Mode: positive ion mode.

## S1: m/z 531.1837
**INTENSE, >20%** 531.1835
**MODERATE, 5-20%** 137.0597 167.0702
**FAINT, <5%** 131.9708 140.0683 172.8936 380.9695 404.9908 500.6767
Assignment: Likely formula C25H32O11 ([M+Na]+, ion C25H32NaO11+). Another ion of the same compound would help confirm this. RT = 114 s.
Assigned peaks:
137.0597 C8H9O2+
167.0702 C9H11O3+
531.1835 precursor

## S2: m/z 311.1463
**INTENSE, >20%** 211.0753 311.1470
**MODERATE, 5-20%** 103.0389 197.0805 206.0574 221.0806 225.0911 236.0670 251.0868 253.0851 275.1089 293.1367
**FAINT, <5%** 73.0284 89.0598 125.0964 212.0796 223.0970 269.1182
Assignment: Ion formula probably C14H24NaO6+. Another ion of the same compound would help confirm this. RT = 130 s

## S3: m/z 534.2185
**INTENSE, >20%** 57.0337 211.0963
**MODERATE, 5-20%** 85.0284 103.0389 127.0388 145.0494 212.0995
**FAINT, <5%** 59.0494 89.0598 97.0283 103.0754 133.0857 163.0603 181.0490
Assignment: Likely formula C23H32O13 ([M+NH4]+, ion C23H36NO13+). RT = 204 s.
Assigned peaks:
57.0337 C3H5O+
85.0284 C4H5O2+
103.0389 C4H7O3+
127.0388 C6H7O3+
145.0494 C6H9O4+
211.0963 C11H15O4+

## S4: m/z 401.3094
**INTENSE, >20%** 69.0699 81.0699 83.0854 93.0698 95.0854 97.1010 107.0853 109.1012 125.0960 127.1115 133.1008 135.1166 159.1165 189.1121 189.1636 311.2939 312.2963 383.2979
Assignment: Neutral losses: H2O to 383.2979. Low-mass fragments fit 159.1165 C12H15+, 135.1166 C10H15+, 133.1008 C10H13+, 127.1115 C8H15O+, 109.1012 C8H13+, 107.0853 C8H11+, 97.1010 C7H13+, 95.0854 C7H11+, 93.0698 C7H9+, 83.0854 C6H11+, 81.0699 C6H9+, 69.0699 C5H9+. Formula candidates: C23H45O3S+ (score 0.12, explains 91%). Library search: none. RT = 394 s

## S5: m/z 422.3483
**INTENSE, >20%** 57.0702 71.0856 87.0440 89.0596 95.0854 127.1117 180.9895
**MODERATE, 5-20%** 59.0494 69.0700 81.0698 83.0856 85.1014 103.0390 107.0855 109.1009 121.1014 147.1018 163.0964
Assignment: Likely formula C22H44O6 ([M+NH4]+, ion C22H48NO6+). RT = 485 s.
Assigned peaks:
57.0702 C4H9+
59.0494 C3H7O+
69.0700 C5H9+
71.0856 C5H11+
81.0698 C6H9+
83.0856 C6H11+
85.1014 C6H13+
87.0440 C4H7O2+
95.0854 C7H11+
103.0390 C4H7O3+
107.0855 C8H11+
109.1009 C8H13+
121.1014 C9H13+
127.1117 C8H15O+
147.1018 C7H15O3+
163.0964 C7H15O4+

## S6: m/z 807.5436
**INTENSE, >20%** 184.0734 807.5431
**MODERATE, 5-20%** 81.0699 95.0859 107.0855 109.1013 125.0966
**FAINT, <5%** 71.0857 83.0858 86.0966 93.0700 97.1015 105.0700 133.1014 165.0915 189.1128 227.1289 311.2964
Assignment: Low-mass fragments fit 165.0915 C10H13O2+, 133.1014 C10H13+, 109.1013 C8H13+, 107.0855 C8H11+, 105.0700 C8H9+, 97.1015 C7H13+, 95.0859 C7H11+, 93.0700 C7H9+, 86.0966 C5H12N+, 83.0858 C6H11+, 81.0699 C6H9+, 71.0857 C5H11+. Formula: undetermined. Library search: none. RT = 495 s

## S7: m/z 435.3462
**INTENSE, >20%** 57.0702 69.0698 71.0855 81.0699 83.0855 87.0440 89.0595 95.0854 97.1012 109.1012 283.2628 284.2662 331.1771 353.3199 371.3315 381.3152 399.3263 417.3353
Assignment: Likely formula C27H46O4 ([M+H]+, ion C27H47O4+). RT = 505 s.
Assigned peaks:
57.0702 C4H9+
69.0698 C5H9+
71.0855 C5H11+
81.0699 C6H9+
83.0855 C6H11+
87.0440 C4H7O2+
95.0854 C7H11+
97.1012 C7H13+
109.1012 C8H13+
283.2628 C18H35O2+ (C9H12O2 lost)
353.3199 C26H41+ (CH6O4 lost)
371.3315 C26H43O+ (CH2O2 + H2O lost)
381.3152 C27H41O+ (3 H2O lost)
399.3263 C27H43O2+ (2 H2O lost)
417.3353 C27H45O3+ (H2O lost)

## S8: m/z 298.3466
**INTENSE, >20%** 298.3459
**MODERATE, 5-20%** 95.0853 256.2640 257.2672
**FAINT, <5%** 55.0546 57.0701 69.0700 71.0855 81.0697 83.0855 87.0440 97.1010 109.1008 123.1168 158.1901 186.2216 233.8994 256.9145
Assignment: Ion formula probably C20H44N+. The call may need more than this one scan. RT = 533 s

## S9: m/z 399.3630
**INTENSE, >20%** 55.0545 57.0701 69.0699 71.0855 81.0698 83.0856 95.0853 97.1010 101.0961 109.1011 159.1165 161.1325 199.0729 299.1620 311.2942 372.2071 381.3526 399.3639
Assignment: Neutral losses: H2O to 381.3526. Low-mass fragments fit 161.1325 C12H17+, 159.1165 C12H15+, 109.1011 C8H13+, 101.0961 C6H13O+, 97.1010 C7H13+, 95.0853 C7H11+, 83.0856 C6H11+, 81.0698 C6H9+, 71.0855 C5H11+, 69.0699 C5H9+, 57.0701 C4H9+, 55.0545 C4H7+. Formula: undetermined. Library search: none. RT = 542 s

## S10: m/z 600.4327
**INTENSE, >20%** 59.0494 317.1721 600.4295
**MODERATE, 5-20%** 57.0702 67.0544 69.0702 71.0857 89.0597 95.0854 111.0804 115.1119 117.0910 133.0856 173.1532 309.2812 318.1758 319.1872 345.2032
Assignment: Low-mass fragments fit 173.1532 C10H21O2+, 133.0856 C6H13O3+, 117.0910 C6H13O2+, 115.1119 C7H15O+, 111.0804 C7H11O+, 95.0854 C7H11+, 89.0597 C4H9O2+, 71.0857 C5H11+, 69.0702 C5H9+, 67.0544 C5H7+, 59.0494 C3H7O+, 57.0702 C4H9+. Commonly read as 89.0597 (polyethylene glycol unit), though other structures fit. Formula: undetermined. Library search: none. RT = 584 s

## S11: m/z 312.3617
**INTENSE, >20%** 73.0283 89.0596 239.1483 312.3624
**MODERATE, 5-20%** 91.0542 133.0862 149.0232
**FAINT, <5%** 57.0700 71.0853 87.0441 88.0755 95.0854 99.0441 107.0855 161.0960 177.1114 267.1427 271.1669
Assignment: Low-mass fragments fit 99.0441 C5H7O2+, 95.0854 C7H11+, 91.0542 C7H7+, 89.0596 C4H9O2+, 88.0755 C4H10NO+, 87.0441 C4H7O2+, 73.0283 C3H5O2+, 71.0853 C5H11+, 57.0700 C4H9+. Commonly read as 91.0542 (benzyl or tropylium), 89.0596 (polyethylene glycol unit), though other structures fit. Formula: undetermined. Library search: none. RT = 593 s

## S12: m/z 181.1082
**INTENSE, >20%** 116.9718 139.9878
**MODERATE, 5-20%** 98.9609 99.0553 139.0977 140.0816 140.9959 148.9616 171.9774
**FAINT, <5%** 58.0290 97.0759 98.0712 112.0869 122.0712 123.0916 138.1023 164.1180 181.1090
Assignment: The ion is C8H13N4O+. Another ion of the same compound would help confirm this. Some main peaks are unassigned, so the spectrum may be mixed. RT = 635 s

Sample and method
Source given for the study: built environment
Acquired on: Q Exactive
Surface location: elevator_callButton
Setting: office building
Extract: 50% ethanol
Material: plastic surface swab
Method: C18 positive ESI Q Exactive Plus
Project: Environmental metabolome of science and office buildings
